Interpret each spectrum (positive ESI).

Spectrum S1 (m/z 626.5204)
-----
83.0857;9 <C6H11+>
85.1014;100 <C6H13+>
89.0599;22
99.1169;11 <C7H15+>
117.0911;34 <C6H13O2+>
133.0862;10
141.1642;7 <C10H21+>
199.2057;21 <C13H27O+>
257.2477;35 <C16H33O2+>
447.3464;12
-----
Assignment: Ion formula probably C33H72NO9+. RT = 6.0 min.
Candidates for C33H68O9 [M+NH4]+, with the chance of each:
- 0.08 CCCCCCCCCCOCC(C)OCC(C)OCC(C)OCC(C)OCC(C)OCC(C)OCCOCCOC (in silico)
- 0.04 CCCCCCCCCCOCC(C)OCC(C)OCC(C)OCC(C)OCC(C)OCC(C)OCC(C)OCCO (in silico)
- 0.88 other

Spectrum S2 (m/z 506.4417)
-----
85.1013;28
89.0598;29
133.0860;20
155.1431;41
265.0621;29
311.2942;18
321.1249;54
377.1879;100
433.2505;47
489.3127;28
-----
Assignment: The ion is C28H60NO6+. Much of the strong signal is not assigned to this ion. RT = 6.0 min

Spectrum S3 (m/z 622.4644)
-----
83.0856;4 <C6H11+>
85.1013;24 <C6H13+>
89.0598;9
103.0390;9 <C4H7O3+>
133.0860;5
149.0234;100 <C8H5O3+>
167.0339;17 <C8H7O4+>
307.1895;8
447.3462;4 <C26H48NaO4+>
587.4307;13
-----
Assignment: Ion formula probably C34H65NNaO7+. Another ion of the same compound would help confirm this. RT = 6.0 min

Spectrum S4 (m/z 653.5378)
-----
81.0701;53 <C6H9+>
95.0856;50 <C7H11+>
107.0856;18 <C8H11+>
109.1014;31 <C8H13+>
121.1013;25 <C9H13+>
123.1167;17 <C9H15+>
133.1012;17 <C10H13+>
337.2736;100 <C21H37O3+>
599.5052;46 <C39H67O4+>
617.5097;46
-----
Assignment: Ion formula probably C39H73O7+. RT = 6.0 min

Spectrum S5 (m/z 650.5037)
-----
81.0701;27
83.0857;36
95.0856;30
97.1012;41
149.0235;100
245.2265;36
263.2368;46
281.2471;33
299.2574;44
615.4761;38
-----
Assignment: Fragments with one fitting formula: 97.1012 C7H13+, 95.0856 C7H11+, 83.0857 C6H11+, 81.0701 C6H9+. No formula scored well. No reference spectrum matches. RT = 6.1 min

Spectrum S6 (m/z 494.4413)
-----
83.0857;17 <C6H11+>
85.1013;100 <C6H13+>
89.0598;49
97.1011;14 <C7H13+>
99.1168;14 <C7H15+>
109.1012;13 <C8H13+>
117.0911;31 <C6H13O2+>
133.0861;25
149.0234;41
477.4162;21 <C27H57O6+>
-----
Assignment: Tentatively CCCCCCCCCCCCCCCCCOCCOCCOCCOCCOCCO or a related isomer (C27H56O6, [M+NH4]+). Class: Organooxygen compounds. RT = 6.1 min.
Candidates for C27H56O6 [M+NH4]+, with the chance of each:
- 0.12 CCCCCCCCCCCCCCCCCOCCOCCOCCOCCOCCO
- 0.08 CCCCCCCCCCCCCOCCOCCOCCOCCOCCOCCCC
- 0.80 other

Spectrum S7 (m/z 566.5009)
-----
85.1013;73 <C6H13+>
89.0598;100
97.1013;13 <C7H13+>
99.1169;13 <C7H15+>
117.0909;17 <C6H13O2+>
133.0859;41
151.0966;18 <C6H15O4+>
177.1124;18
195.1230;12 <C8H19O5+>
405.3574;16 <C23H49O5+>
-----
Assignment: Ion C31H68NO7+, likely [M+NH4]+ of C31H64O7; structure open. A better scan would help confirm this. RT = 6.3 min

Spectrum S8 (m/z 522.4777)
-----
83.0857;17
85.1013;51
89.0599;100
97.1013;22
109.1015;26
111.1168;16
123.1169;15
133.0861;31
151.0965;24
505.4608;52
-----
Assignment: Fragments with one fitting formula: 133.0861 C6H13O3+, 123.1169 C9H15+, 111.1168 C8H15+, 109.1015 C8H13+, 97.1013 C7H13+, 89.0599 C4H9O2+, 85.1013 C6H13+, 83.0857 C6H11+. No formula scored well. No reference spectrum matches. RT = 6.3 min

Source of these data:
Organism: Amycolatopsis
MS platform: Q-Exactive
Preparation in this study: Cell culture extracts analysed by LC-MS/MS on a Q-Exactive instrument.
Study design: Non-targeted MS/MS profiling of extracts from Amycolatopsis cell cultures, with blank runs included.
Sample metadata: material: cell culture extract; method: Q-Exactive LC-MS/MS
Data set: Amycolatopsis Extracts
Keywords: Amycolatopsis, LC-MS/MS, extracts
